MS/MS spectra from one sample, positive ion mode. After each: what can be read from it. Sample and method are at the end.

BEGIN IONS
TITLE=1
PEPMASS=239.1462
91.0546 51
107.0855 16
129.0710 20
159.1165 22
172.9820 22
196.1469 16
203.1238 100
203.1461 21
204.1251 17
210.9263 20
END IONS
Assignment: Low-mass fragments fit 107.0855 C8H11+, 91.0546 C7H7+. It comes off at 8.6 min.

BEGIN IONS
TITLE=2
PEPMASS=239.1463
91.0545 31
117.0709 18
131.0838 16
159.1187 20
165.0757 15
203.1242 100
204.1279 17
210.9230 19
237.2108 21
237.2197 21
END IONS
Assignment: Low-mass fragments fit 91.0545 C7H7+. It comes off at 8.6 min.

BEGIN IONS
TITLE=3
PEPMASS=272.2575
57.0700 5 C4H9+
58.0653 7 C3H8N+
104.0707 26 C4H10NO2+ (loss of C12H24)
171.0197 3
177.1654 4
187.1497 4
188.0426 5
203.8886 5
270.2179 3
272.2583 100 C16H34NO2+ (precursor)
END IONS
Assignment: Likely formula C16H33NO2 ([M+H]+, ion C16H34NO2+). It comes off at 8.6 min.
Structure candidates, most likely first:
2-(Dodecyldimethylammonio)acetate, CCCCCCCCCCCC[N+](C)(C)CC(=O)[O-] as [M+H]+, p=46%
Dodecyl methacrylate, C=C(C)C(=O)OCCCCCCCCCCCC as [M+NH4]+, p=11%
none of these, p=43%

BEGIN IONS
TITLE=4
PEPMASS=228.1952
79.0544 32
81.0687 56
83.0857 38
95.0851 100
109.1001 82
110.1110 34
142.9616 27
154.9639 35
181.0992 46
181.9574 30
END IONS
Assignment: Likely formula C13H22O2 ([M+NH4]+, ion C13H26NO2+). Some main peaks are unassigned, so the spectrum may be mixed. It comes off at 8.6 min.

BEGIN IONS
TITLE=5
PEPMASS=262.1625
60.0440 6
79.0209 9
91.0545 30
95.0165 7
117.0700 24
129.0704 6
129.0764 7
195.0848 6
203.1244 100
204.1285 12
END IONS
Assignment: Low-mass fragments fit 129.0704 C10H9+, 117.0700 C9H9+, 91.0545 C7H7+, 60.0440 C2H6NO+. It comes off at 8.6 min.

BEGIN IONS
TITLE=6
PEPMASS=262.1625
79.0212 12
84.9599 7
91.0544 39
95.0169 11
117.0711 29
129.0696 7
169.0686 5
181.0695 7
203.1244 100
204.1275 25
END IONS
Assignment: Low-mass fragments fit 129.0696 C10H9+, 91.0544 C7H7+. It comes off at 8.6 min.

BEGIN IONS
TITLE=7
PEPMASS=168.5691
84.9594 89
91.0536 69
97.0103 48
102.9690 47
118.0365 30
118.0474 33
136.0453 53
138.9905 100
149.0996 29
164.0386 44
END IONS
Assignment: No confident match or formula. It comes off at 8.6 min.

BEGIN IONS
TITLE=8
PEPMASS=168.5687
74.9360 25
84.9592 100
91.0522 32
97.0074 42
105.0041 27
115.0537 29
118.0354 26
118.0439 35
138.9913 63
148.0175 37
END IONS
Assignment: Unknown. It comes off at 8.6 min.

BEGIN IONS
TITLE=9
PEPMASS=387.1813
93.0690 5 C7H9+
105.0702 100 C8H9+
106.0738 12
121.0636 12
296.0910 4
END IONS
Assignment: Tentative composition C22H27O6+. A better scan would help confirm this. It comes off at 8.7 min.
Structure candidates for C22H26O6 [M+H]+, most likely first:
Cc1ccc(C2OC3COC(c4ccc(C)cc4)OC3C(C(O)CO)O2)cc1, p=27%
Cc1cccc(C2OC3COC(c4cccc(C)c4)OC3C(C(O)CO)O2)c1, p=5%
none of these, p=68%

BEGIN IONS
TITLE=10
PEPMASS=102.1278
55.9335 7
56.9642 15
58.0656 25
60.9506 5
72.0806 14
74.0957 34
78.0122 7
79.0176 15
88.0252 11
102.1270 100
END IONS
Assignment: Tentatively Triethylamine, CCN(CC)CC (C6H15N, [M+H]+). It comes off at 8.7 min.

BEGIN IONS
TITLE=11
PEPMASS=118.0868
57.9353 18
58.0650 100 C3H8N+ (loss of C2H4O2)
59.0724 17
60.0437 64 C2H6NO+ (loss of C3H6O)
91.0542 41
94.9443 21
97.0084 20
110.9579 19
114.9805 16
118.0860 67 C5H12NO2+ (precursor)
END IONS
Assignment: Composition C5H12NO2+; not identified further. A better scan would help confirm this. It comes off at 8.7 min.

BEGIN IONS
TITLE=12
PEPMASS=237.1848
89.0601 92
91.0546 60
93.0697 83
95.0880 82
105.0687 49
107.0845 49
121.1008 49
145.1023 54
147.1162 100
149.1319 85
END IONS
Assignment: Composition C15H25O2+; not identified further. Some main peaks are unassigned, so the spectrum may be mixed. It comes off at 8.8 min.

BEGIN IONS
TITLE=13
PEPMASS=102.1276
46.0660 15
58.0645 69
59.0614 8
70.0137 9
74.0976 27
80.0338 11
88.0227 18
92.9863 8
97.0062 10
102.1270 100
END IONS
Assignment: Composition C6H16N+; not identified further. A better scan would help confirm this. It comes off at 8.8 min.

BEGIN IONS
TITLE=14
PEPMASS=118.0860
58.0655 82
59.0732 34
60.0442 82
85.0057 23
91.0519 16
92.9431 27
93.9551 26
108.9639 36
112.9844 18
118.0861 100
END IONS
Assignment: Composition C5H12NO2+; not identified further. It comes off at 8.8 min.

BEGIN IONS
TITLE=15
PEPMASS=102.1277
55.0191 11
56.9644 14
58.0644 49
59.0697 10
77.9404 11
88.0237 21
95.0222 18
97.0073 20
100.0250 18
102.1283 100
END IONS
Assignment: Likely formula C6H15N ([M+H]+, ion C6H16N+). It comes off at 8.8 min.

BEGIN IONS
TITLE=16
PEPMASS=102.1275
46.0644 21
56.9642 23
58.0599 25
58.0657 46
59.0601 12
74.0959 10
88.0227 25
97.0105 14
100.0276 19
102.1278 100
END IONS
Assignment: Tentatively Triethylamine, CCN(CC)CC (C6H15N, [M+H]+). It comes off at 8.9 min.

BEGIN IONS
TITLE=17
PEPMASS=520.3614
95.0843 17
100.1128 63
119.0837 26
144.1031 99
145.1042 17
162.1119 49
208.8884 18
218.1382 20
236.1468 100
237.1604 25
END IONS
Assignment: Low-mass fragments fit 100.1128 C6H14N+. It comes off at 8.9 min.

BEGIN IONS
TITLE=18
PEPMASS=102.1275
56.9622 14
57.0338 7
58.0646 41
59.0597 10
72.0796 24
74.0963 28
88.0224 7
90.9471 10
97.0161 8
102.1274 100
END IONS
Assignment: Likely formula C6H15N ([M+H]+, ion C6H16N+). It comes off at 8.9 min.

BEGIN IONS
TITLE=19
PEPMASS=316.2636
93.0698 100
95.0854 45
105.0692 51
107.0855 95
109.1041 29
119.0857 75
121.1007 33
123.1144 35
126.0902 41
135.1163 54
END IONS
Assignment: Tentative composition C21H34NO+. It comes off at 9.0 min.

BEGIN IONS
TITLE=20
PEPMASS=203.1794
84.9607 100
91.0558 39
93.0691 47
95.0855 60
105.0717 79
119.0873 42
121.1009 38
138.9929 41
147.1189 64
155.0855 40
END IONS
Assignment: Low-mass fragments fit 121.1009 C9H13+, 95.0855 C7H11+, 93.0691 C7H9+. It comes off at 9.0 min.

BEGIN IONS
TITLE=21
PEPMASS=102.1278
56.9646 12
58.0650 100 C3H8N+ (loss of C3H8)
59.0604 11
71.0301 6
72.0818 15 C4H10N+ (loss of C2H6)
74.0960 23 C4H12N+ (loss of C2H4)
78.9999 10
88.0226 8
95.9531 7
102.1277 73 C6H16N+ (precursor)
END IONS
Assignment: Tentatively Triethylamine, CCN(CC)CC (C6H15N, [M+H]+). Likely class: Organonitrogen compounds. A better scan would help confirm this. It comes off at 9.0 min.
Structure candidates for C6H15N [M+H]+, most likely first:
Triethylamine, CCN(CC)CC, p=63%
none of these, p=37%

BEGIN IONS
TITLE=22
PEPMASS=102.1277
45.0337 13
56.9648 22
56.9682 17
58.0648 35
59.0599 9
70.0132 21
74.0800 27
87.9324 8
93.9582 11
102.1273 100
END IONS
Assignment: Likely formula C6H15N ([M+H]+, ion C6H16N+). It comes off at 9.0 min.

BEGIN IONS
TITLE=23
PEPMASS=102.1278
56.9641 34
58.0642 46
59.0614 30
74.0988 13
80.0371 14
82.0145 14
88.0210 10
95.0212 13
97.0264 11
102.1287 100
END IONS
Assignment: Composition C6H16N+; not identified further. A better scan would help confirm this. It comes off at 9.0 min.

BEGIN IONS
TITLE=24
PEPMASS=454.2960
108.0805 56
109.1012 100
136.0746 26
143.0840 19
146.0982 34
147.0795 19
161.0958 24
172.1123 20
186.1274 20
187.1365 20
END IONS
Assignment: Low-mass fragments fit 172.1123 C12H14N+, 109.1012 C8H13+, 108.0805 C7H10N+. It comes off at 9.1 min.

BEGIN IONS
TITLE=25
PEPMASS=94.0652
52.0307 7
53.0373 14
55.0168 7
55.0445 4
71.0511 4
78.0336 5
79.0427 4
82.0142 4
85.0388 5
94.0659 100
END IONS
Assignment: Tentative composition C6H8N+. It comes off at 9.1 min.

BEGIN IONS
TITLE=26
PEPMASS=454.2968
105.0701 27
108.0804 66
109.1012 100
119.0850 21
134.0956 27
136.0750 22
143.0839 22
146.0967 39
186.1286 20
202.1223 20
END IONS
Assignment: Low-mass fragments fit 146.0967 C10H12N+, 134.0956 C9H12N+, 119.0850 C9H11+, 109.1012 C8H13+, 108.0804 C7H10N+, 105.0701 C8H9+. It comes off at 9.1 min.

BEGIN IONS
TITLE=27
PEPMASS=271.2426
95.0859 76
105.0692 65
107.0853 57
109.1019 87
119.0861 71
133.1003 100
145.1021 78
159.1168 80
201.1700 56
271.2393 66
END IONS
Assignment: Low-mass fragments fit 159.1168 C12H15+, 145.1021 C11H13+, 133.1003 C10H13+, 119.0861 C9H11+, 109.1019 C8H13+, 107.0853 C8H11+, 105.0692 C8H9+, 95.0859 C7H11+. It comes off at 9.1 min.

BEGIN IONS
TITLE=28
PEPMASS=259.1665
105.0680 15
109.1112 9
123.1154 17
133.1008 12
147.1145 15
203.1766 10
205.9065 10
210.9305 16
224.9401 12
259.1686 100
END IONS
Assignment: Tentative composition C15H24NaO2+. It comes off at 9.1 min.

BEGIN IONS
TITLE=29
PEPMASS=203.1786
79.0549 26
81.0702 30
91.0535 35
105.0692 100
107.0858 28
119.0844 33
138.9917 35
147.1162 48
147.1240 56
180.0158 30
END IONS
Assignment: Composition C15H23+; not identified further. It comes off at 9.1 min.

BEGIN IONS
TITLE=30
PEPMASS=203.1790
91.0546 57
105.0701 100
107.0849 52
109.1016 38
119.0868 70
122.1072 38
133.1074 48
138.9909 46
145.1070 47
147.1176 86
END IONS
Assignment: Composition C15H23+; not identified further. It comes off at 9.2 min.

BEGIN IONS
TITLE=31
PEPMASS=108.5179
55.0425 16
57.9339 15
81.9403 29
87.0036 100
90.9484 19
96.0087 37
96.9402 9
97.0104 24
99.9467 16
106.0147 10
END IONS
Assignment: Not annotated. It comes off at 9.2 min.

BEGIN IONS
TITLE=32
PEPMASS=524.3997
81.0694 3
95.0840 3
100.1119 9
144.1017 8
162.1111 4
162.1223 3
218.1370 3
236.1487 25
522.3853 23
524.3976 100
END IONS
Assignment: Low-mass fragments fit 100.1119 C6H14N+, 81.0694 C6H9+. It comes off at 9.2 min.

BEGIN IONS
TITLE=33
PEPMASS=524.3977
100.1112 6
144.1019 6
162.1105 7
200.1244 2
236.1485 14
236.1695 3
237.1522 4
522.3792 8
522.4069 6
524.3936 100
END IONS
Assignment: Low-mass fragments fit 100.1112 C6H14N+. It comes off at 9.2 min.

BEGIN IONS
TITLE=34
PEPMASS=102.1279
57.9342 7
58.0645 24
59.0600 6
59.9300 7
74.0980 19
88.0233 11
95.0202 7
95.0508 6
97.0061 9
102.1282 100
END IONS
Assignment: Likely formula C6H15N ([M+H]+, ion C6H16N+). It comes off at 9.2 min.

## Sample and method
Sample origin: Dictyotales
MS platform: UHPLC-ESI-MS qTof
Preparation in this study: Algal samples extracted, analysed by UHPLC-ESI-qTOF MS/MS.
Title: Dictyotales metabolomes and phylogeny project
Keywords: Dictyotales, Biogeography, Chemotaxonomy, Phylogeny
